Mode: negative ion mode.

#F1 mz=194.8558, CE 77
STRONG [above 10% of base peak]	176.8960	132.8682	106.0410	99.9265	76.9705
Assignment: Likely inorganic or metal-containing ion. This scan alone may not settle the call. The spectrum may be mixed. Observed at 2.0 min.

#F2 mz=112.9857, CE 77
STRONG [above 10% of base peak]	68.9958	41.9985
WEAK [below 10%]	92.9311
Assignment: Tentatively Trifluoroacetic acid, O=C(O)C(F)(F)F (C2HF3O2, [M-H]-). Observed at 2.3 min.
Structure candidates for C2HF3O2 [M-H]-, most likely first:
Trifluoroacetic acid, O=C(O)C(F)(F)F, p=60%
2,2-difluoro-2-hydroxyacetyl fluoride, O=C(F)C(O)(F)F, p=11%
3,3,4-trifluorodioxetane, FC1OOC1(F)F, p=5%
other, p=24%
Fragment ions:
68.9958 CF3-

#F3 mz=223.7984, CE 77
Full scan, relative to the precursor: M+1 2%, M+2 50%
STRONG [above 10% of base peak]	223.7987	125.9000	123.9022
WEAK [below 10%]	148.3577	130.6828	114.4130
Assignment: Likely inorganic or metal-containing ion. This scan alone may not settle the call. Observed at 2.5 min.

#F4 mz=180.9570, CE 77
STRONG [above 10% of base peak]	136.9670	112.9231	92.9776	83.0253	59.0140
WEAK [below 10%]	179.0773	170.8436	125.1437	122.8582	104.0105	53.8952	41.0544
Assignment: No confident match or formula. The spectrum may be mixed. Observed at 2.6 min.

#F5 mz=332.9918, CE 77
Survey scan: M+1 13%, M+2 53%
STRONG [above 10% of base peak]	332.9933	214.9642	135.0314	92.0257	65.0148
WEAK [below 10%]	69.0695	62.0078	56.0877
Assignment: Not annotated. Observed at 2.8 min.

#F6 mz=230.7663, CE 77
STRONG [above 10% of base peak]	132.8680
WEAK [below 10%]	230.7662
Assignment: Likely inorganic or metal-containing ion. Observed at 3.1 min.

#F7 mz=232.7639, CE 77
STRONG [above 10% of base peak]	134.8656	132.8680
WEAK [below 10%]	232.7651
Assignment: Likely inorganic or metal-containing ion. Observed at 3.1 min.

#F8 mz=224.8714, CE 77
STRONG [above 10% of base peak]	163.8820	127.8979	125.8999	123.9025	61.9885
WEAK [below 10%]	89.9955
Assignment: Likely inorganic or metal-containing ion. Observed at 3.2 min.

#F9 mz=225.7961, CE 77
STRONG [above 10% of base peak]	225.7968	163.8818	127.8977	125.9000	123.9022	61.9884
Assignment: Likely inorganic or metal-containing ion. Observed at 3.2 min.

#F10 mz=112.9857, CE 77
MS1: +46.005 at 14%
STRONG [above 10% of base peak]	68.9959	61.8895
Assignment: [M-H]- of C2HF3O2, probably Trifluoroacetic acid, O=C(O)C(F)(F)F. Observed at 3.9 min.
Structure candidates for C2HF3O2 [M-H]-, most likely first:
Trifluoroacetic acid, O=C(O)C(F)(F)F, p=80%
other, p=20%
Fragment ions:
68.9959 CF3-

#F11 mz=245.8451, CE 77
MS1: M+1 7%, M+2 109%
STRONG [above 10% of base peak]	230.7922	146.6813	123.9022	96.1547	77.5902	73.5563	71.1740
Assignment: Likely inorganic or metal-containing ion. This scan alone may not settle the call. Observed at 4.0 min.

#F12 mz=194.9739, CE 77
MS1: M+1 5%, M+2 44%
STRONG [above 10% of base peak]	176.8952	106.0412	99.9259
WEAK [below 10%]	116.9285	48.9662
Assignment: Likely inorganic or metal-containing ion. This scan alone may not settle the call. Observed at 4.0 min.

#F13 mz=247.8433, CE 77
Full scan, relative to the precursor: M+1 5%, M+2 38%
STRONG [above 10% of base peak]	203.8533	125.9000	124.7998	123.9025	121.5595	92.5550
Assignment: Likely inorganic or metal-containing ion. Observed at 4.1 min.

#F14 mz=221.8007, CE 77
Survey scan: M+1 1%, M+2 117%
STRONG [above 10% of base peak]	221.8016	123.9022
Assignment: Likely inorganic or metal-containing ion. Observed at 4.3 min.

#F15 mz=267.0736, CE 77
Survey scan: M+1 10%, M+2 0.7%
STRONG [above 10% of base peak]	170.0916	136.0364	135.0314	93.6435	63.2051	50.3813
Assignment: Tentatively Inosine, O=c1nc[nH]c2c1ncn2C1OC(CO)C(O)C1O (C10H12N4O5, [M-H]-). Observed at 4.3 min.
Structure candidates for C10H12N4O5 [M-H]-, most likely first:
Inosine, O=c1nc[nH]c2c1ncn2C1OC(CO)C(O)C1O, p=53%
Allopurinol riboside, OCC1OC(n2ncc3c(O)ncnc32)C(O)C1O, p=12%
2-(hydroxymethyl)-5-(7H-purin-6-yloxy)oxolane-3,4-diol, OCC1OC(Oc2ncnc3nc[nH]c23)C(O)C1O, p=5%
2-(6-hydroxypurin-9-yl)oxane-3,4,5-triol, Oc1ncnc2c1ncn2C1OCC(O)C(O)C1O, p=4%
2-(hydroxymethyl)-5-(2-hydroxypurin-9-yl)oxolane-3,4-diol, O=c1nc2c(c[nH]1)ncn2C1OC(CO)C(O)C1O, p=3%
other, p=23%
Fragment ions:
135.0314 C5H3N4O-

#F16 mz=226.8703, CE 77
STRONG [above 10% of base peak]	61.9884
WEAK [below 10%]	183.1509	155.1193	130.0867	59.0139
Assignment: No confident match or formula. The spectrum may be mixed. Observed at 5.5 min.

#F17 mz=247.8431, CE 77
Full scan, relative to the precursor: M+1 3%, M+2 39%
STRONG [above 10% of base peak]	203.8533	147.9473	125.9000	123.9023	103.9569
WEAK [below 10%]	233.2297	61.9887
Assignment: Likely inorganic or metal-containing ion. Observed at 5.5 min.

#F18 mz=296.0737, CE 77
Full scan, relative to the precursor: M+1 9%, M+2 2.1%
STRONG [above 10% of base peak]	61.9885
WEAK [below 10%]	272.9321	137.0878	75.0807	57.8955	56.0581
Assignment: Candidate ion formulas, none certain: C8H14N3O9- (score 0.24, explains 53%). Observed at 5.8 min.

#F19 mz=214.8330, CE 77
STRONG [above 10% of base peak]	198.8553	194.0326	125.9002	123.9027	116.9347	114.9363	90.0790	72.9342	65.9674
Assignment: Likely inorganic or metal-containing ion. Observed at 6.0 min.

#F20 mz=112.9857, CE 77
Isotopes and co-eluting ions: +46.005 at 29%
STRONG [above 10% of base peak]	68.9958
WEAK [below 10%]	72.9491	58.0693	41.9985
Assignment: Tentatively Trifluoroacetic acid, O=C(O)C(F)(F)F (C2HF3O2, [M-H]-). Observed at 6.0 min.
Structure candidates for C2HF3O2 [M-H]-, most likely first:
Trifluoroacetic acid, O=C(O)C(F)(F)F, p=54%
2,2-difluoro-2-hydroxyacetyl fluoride, O=C(F)C(O)(F)F, p=12%
3,3,4-trifluorodioxetane, FC1OOC1(F)F, p=5%
other, p=29%
Fragment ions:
68.9958 CF3-

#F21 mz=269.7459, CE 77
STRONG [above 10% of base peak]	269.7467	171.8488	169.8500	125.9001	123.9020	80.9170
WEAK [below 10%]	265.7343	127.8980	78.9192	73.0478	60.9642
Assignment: Likely inorganic or metal-containing ion. Observed at 6.1 min.

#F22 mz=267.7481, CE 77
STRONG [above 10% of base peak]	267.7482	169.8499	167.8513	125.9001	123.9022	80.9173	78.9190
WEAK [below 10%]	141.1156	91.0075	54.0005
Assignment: Likely inorganic or metal-containing ion. Observed at 6.1 min.

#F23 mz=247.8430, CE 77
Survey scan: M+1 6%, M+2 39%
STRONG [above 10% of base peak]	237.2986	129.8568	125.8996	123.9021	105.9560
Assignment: Likely inorganic or metal-containing ion. Observed at 6.6 min.

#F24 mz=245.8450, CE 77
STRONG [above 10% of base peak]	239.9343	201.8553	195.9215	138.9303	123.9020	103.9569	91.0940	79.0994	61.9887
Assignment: Likely inorganic or metal-containing ion. Observed at 6.6 min.

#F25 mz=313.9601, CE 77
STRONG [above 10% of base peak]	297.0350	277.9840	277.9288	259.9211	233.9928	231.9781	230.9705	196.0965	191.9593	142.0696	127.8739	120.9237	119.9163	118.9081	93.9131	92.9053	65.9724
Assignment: Likely inorganic or metal-containing ion. Observed at 7.5 min.

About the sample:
Mass spectrometer: Thermo Orbitrap Exploris 240
Preparation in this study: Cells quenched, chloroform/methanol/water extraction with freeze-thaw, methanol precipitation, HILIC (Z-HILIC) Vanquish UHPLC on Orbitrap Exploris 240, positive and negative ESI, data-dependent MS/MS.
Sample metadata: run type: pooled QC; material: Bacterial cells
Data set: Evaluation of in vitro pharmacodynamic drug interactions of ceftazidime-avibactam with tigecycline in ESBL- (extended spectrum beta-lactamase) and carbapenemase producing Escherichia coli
